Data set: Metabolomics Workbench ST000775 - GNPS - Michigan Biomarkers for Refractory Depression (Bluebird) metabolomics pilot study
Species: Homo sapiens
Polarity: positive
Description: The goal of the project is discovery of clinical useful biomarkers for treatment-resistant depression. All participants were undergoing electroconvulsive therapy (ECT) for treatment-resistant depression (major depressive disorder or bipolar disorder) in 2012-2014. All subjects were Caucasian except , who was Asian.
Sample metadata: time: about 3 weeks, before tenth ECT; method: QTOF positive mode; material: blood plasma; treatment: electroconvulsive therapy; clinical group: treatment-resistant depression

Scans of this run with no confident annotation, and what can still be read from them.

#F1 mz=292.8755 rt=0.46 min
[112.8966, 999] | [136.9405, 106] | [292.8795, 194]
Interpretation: Likely salt cluster ion: C2H6O6ClPNaK2+. (p = 0.95)

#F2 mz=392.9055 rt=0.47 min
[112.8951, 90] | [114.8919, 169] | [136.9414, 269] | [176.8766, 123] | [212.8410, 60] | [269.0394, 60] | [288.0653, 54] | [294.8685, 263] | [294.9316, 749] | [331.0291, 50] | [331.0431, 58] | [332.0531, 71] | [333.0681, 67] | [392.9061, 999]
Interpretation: Reads as inorganic or metal-containing ion. (p = 0.80)

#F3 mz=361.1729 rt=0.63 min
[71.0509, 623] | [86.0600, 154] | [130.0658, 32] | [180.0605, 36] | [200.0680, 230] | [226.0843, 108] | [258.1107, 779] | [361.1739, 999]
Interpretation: C17H24F3N2O3+; most likely C17H23F3N2O3 as [M+H]+. No structure assigned. (p = 0.88).
Assigned peaks: 361.1739: C17H24F3N2O3+ (precursor) | 226.0843: C12H11F3N+ | 200.0680: C10H9F3N+ | 86.0600: C4H8NO+
Structure candidates for C17H23F3N2O3 [M+H]+, most likely first: COCCCCC(=NOCCNC(C)=O)c1ccc(C(F)(F)F)cc1 (in silico): 0.17 | other: 0.83

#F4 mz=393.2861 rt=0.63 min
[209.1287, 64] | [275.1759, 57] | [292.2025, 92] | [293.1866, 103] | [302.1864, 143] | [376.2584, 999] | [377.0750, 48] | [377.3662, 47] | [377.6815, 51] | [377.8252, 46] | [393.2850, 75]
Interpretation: [M+NH4]+ of C21H33N3O3; best candidate, uncertain: CC(C)(C)C(=O)Nc1cc(NC(=O)C(C)(C)C)cc(NC(=O)C(C)(C)C)c1. Class: Benzene and substituted derivatives. (p = 0.64).
Assigned peaks: 393.2850: C21H37N4O3+ (precursor) | 376.2584: C21H34N3O3+ loss of NH3 | 302.1864: C19H26O3+• | 293.1866: C16H25N2O3+ | 292.2025: C16H26N3O2+ | 275.1759: C16H23N2O2+ | 209.1287: C11H17N2O2+
Structure candidates for C21H33N3O3 [M+NH4]+, most likely first: CC(C)(C)C(=O)Nc1cc(NC(=O)C(C)(C)C)cc(NC(=O)C(C)(C)C)c1: 0.64 | N-[3,5-bis(2-methylbutanoylamino)phenyl]-2-methylbutanamide, CCC(C)C(=O)Nc1cc(NC(=O)C(C)CC)cc(NC(=O)C(C)CC)c1: 0.05 | other: 0.31

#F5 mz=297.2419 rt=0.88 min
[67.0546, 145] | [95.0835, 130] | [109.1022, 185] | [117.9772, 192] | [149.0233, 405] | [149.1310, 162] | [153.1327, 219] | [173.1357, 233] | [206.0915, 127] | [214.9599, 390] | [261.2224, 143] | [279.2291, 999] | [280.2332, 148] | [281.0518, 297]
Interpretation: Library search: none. No formula scored well. Mass differences fit 2 H2O to 261.2224. Fragments with one fitting formula: 109.1022 C8H13+, 67.0546 C5H7+.

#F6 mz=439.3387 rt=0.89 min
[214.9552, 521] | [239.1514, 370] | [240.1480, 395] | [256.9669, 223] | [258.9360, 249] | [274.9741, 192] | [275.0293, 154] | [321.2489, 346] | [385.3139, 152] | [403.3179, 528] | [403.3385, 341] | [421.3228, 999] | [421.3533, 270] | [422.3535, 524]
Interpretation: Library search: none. No formula scored well. Mass differences fit 2 H2O to 403.3179.

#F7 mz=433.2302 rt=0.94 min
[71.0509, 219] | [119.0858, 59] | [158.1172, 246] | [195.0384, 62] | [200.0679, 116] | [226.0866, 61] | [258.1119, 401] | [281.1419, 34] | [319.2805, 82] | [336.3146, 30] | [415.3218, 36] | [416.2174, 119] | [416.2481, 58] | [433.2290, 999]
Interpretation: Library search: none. No formula scored well. Fragments with one fitting formula: 119.0858 C9H11+.

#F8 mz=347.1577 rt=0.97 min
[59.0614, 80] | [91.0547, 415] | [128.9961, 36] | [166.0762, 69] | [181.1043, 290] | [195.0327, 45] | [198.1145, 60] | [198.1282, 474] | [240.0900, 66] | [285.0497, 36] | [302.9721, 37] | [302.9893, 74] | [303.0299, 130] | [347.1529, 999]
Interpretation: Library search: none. No formula scored well. Fragments with one fitting formula: 91.0547 C7H7+, 59.0614 C2H7N2+.

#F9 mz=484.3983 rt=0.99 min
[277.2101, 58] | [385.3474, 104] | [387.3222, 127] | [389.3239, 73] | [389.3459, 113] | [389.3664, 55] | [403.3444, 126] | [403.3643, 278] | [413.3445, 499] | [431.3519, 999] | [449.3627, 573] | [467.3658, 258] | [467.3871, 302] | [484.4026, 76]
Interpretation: Best ion formula, uncertain: C28H54NO5+. (p = 0.69).
Assigned peaks: 484.4026: C28H54NO5+ (precursor) | 449.3627: C28H49O4+ loss of H2O + NH3 | 431.3519: C28H47O3+ loss of 2 H2O + NH3 | 413.3445: C28H45O2+ loss of H9NO3 | 403.3444: C23H47O5+ loss of C5H7N | 385.3474: C27H45O+ loss of CH9NO4

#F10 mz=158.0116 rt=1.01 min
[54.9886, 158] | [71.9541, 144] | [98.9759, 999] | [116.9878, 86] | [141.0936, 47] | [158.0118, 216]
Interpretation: Reads as inorganic or metal-containing ion. (p = 0.80)

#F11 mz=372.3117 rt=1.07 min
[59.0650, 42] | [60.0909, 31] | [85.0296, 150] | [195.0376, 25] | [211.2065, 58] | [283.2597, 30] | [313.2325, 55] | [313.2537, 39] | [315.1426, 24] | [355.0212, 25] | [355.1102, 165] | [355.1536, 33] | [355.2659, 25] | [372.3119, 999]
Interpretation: Best ion formula, uncertain: C21H42NO4+. This scan alone may not settle the call.

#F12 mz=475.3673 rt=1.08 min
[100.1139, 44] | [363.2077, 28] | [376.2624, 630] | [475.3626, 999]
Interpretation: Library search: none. Formula candidates: C32H47N2O+, score 0.25.

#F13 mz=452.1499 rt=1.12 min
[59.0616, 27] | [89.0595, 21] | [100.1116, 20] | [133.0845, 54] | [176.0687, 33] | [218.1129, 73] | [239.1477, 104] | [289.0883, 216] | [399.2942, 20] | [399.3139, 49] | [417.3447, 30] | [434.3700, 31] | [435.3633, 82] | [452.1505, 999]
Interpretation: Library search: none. No formula scored well. Fragments with one fitting formula: 100.1116 C6H14N+, 89.0595 C4H9O2+, 59.0616 C2H7N2+.

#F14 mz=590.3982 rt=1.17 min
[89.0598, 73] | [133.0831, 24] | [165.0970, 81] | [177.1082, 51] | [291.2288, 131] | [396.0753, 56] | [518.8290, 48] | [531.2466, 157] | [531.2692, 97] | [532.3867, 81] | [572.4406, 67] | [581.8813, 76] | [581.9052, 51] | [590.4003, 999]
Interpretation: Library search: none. No formula scored well. Fragments with one fitting formula: 89.0598 C4H9O2+.

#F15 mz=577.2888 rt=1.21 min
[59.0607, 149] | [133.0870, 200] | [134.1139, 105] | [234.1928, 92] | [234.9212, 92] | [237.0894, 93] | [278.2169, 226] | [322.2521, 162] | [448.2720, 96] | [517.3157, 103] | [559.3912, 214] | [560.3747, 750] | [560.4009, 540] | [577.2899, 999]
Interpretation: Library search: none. No formula scored well. Fragments with one fitting formula: 133.0870 C6H13O3+, 59.0607 C2H7N2+.
